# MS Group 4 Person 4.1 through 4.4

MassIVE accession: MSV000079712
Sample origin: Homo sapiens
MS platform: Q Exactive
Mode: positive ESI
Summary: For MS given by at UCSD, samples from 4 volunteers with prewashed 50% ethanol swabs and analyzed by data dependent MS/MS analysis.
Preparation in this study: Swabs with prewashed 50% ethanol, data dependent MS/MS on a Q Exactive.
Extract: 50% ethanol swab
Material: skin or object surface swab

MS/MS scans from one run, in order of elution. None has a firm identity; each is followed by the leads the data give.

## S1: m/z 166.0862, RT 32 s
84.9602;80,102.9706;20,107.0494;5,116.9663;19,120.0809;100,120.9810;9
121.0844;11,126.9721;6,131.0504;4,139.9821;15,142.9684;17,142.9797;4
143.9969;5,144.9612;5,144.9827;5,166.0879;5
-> Likely Phenylalanine, NC(Cc1ccccc1)C(=O)O (C9H11NO2, [M+H]+). Some main peaks are unassigned, so the spectrum may be mixed.

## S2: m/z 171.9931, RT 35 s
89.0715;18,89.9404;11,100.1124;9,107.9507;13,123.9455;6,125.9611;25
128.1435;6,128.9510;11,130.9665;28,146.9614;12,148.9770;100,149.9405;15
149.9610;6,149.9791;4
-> Reads as inorganic or metal-containing ion. (p = 0.80)

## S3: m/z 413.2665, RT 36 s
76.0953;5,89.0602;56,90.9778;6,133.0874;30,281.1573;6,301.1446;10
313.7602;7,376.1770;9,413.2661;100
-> Ion formula C24H38NaO4+; adduct and structure open. A better scan would help confirm this.

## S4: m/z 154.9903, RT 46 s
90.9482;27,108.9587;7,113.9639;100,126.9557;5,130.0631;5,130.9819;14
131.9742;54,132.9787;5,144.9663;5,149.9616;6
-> Reads as inorganic or metal-containing ion. (p = 0.80)

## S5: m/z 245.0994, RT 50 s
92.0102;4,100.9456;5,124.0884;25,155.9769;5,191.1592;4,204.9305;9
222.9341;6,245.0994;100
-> Tentative composition C9H18NaO6+. Another ion of the same compound would help confirm this.

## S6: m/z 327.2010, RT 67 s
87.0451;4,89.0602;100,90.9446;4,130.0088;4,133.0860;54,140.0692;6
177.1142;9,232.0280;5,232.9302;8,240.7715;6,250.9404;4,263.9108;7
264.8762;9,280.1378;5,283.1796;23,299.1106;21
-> Tentative composition C14H31O8+. Another ion of the same compound would help confirm this. (p = 0.60).
Fragment ions: 87.0451 C4H7O2+; 89.0602 C4H9O2+; 133.0860 C6H13O3+ (C8H18O5 lost)

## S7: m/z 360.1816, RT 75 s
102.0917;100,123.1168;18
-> Low-mass fragments fit 123.1168 C9H15+, 102.0917 C5H12NO+. Formula candidates: C20H26NO5+ (score 0.25, explains 61%).

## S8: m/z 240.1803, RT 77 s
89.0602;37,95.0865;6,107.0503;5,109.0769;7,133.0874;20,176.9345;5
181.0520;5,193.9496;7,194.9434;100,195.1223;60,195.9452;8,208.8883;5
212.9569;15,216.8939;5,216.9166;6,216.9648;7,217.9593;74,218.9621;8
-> Likely formula C10H22O5 ([M+NH4]+, ion C10H26NO5+). Some main peaks are unassigned, so the spectrum may be mixed.

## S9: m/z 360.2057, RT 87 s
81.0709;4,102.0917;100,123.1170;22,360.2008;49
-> Low-mass fragments fit 123.1170 C9H15+, 102.0917 C5H12NO+.

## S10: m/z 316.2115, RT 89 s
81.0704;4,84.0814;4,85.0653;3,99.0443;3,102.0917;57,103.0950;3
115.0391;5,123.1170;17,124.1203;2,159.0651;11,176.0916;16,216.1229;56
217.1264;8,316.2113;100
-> [M+H]+ of C16H29NO5; best candidate, uncertain: COC(=O)CCC(=O)OCCN1C(C)(C)CC(O)CC1(C)C. Likely class: Fatty Acyls. (p = 0.62).
Fragment ions: 81.0704 C6H9+; 84.0814 C5H10N+; 85.0653 C5H9O+; 99.0443 C5H7O2+; 102.0917 C5H12NO+; 115.0391 C5H7O3+; 123.1170 C9H15+ (C7H15NO5 lost); 159.0651 C7H11O4+ (C9H19NO lost); 176.0916 C7H14NO4+ (C9H16O lost); 216.1229 C10H18NO4+ (C6H12O lost); 316.2113 precursor
Chance of each structure for C16H29NO5 [M+H]+: COC(=O)CCC(=O)OCCN1C(C)(C)CC(O)CC1(C)C: 0.62; C=C(CC(=O)OC)OOCCN1C(C)(C)CC(O)CC1(C)C: 0.07; COC(=O)CCC(=O)OCCN1C(C)(C)CCC(O)C1(C)C: 0.05; none of these: 0.26

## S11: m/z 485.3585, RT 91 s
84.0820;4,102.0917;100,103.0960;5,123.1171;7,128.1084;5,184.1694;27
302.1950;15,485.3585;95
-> Likely CC1(C)CC(OC(=O)CCC(=O)OC2CC(C)(C)N(CCO)C(C)(C)C2)CC(C)(C)N1CCO (C26H48N2O6, [M+H]+). Likely class: Piperidines. (p = 0.72).
Fragment ions: 102.0917 C5H12NO+; 123.1171 C9H15+; 184.1694 C11H22NO+ (*C1CC(C)(C)N(CCO)C(C)(C)C1); 485.3585 precursor
Chance of each structure for C26H48N2O6 [M+H]+: CC1(C)CC(OC(=O)CCC(=O)OC2CC(C)(C)N(CCO)C(C)(C)C2)CC(C)(C)N1CCO: 0.72; CCON1C(C)(C)CC(OC(=O)CCC(=O)OC2CC(C)(C)N(OCC)C(C)(C)C2)CC1(C)C: 0.04; none of these: 0.24

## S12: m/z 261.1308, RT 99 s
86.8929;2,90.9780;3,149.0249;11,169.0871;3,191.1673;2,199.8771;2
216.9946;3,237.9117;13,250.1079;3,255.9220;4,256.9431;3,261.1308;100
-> Ion formula C10H22NaO6+; adduct and structure open. Another ion of the same compound would help confirm this.

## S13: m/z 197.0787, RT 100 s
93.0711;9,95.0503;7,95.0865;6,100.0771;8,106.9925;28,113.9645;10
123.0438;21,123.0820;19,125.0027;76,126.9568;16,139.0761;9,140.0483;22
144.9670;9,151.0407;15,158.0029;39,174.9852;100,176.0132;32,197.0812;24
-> Tentative composition C8H14NaO4+. Some main peaks are unassigned, so the spectrum may be mixed.

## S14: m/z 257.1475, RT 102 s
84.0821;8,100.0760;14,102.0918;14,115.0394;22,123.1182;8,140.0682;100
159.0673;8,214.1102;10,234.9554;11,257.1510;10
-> Ion formula C10H22N2NaO4+; adduct and structure open. A better scan would help confirm this. (p = 0.94).
Fragment ions: 100.0760 C5H10NO+ (C5H12NNaO3 lost); 102.0918 C5H12NO+ (C5H10NNaO3 lost); 115.0394 C5H7O3+ (C5H15N2NaO lost); 140.0682 C5H11NNaO2+ (C5H11NO2 lost); 257.1510 precursor

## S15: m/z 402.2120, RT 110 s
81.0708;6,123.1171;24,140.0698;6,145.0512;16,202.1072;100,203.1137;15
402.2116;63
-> Likely formula C19H31NO8 ([M+H]+, ion C19H32NO8+). A better scan would help confirm this. (p = 0.85).
Fragment ions: 81.0708 C6H9+; 123.1171 C9H15+; 202.1072 C9H16NO4+; 402.2116 precursor
Chance of each structure for C19H31NO8 [M+H]+: CC1(C)CC(OC(=O)CCC(=O)O)CC(C)(C)N1CCOC(=O)CCC(=O)O (in silico): 0.17; none of these: 0.83

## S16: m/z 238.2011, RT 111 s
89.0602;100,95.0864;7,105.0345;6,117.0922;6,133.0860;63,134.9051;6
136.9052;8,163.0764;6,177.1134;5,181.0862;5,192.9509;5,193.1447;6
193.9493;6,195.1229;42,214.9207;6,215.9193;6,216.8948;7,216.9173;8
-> Likely formula C11H24O4 ([M+NH4]+, ion C11H28NO4+). Some main peaks are unassigned, so the spectrum may be mixed.

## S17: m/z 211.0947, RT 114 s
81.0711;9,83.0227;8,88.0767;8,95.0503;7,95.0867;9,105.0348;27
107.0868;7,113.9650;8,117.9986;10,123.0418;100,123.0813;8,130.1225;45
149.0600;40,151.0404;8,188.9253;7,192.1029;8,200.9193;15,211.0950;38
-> Not annotated.

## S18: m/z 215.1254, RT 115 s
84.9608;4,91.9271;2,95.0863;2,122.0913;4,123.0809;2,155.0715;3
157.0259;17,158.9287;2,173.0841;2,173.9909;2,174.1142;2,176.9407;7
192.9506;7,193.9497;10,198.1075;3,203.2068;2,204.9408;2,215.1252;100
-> Unassigned.

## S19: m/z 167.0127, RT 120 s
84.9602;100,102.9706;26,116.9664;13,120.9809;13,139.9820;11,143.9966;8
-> Reads as inorganic or metal-containing ion. (p = 0.80)

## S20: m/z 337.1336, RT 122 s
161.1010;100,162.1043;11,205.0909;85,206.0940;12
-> Losses from the precursor: C5H8O4 to 205.0909, C6H8O6 to 161.1010.

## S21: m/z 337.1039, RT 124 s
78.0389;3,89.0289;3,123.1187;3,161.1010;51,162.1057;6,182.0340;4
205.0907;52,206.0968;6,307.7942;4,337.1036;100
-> Ion formula C18H18NaO5+; adduct and structure open. Another ion of the same compound would help confirm this. Some main peaks are unassigned, so the spectrum may be mixed.

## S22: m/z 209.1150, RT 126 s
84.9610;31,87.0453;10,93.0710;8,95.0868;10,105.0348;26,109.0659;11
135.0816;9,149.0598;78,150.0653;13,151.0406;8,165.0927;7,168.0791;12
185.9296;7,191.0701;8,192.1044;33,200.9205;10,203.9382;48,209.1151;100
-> Ion formula C10H18NaO3+; adduct and structure open.

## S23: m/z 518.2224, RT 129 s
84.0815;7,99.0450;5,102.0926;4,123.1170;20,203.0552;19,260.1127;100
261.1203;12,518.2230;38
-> Low-mass fragments fit 123.1170 C9H15+, 99.0450 C5H7O2+, 84.0815 C5H10N+.

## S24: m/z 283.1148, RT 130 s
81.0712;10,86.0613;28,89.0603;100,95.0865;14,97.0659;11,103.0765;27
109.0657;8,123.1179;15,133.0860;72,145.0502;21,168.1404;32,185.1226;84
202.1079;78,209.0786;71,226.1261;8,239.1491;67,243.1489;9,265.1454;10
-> Low-mass fragments fit 145.0502 C6H9O4+, 123.1179 C9H15+, 109.0657 C7H9O+, 95.0865 C7H11+, 89.0603 C4H9O2+.

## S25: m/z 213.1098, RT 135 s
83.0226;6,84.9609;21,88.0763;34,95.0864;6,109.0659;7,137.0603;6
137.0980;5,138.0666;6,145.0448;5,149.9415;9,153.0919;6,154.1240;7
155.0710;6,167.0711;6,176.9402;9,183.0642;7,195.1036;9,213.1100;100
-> Low-mass fragments fit 167.0711 C9H11O3+, 155.0710 C8H11O3+, 138.0666 C6H8N3O+, 88.0763 C4H10NO+.
